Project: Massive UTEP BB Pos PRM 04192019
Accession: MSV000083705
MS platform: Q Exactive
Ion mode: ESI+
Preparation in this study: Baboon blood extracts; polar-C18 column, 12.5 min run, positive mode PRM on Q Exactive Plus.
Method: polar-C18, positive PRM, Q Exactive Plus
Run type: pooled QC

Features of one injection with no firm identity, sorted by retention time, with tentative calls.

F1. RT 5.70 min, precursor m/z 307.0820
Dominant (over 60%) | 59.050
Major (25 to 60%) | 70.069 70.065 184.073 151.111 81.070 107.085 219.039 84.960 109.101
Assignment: Small ions: 81.070 C6H9+, 70.065 C4H8N+, 59.050 C3H7O+. No confident formula. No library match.

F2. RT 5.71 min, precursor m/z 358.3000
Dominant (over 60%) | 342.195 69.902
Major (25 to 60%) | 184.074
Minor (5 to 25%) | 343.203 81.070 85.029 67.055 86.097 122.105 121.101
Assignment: Small ions: 86.097 C5H12N+, 85.029 C4H5O2+, 81.070 C6H9+, 67.055 C5H7+. No confident formula. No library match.

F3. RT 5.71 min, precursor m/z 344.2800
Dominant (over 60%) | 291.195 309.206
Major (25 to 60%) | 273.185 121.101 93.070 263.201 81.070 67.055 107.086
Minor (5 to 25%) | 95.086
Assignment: Composition C19H38NO4+; not identified further. A better scan would help confirm this. (p = 0.90).
Annotated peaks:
263.201 = C17H27O2+ (C2H11NO2 lost)
121.101 = C9H13+
107.086 = C8H11+
95.086 = C7H11+
93.070 = C7H9+
81.070 = C6H9+
67.055 = C5H7+
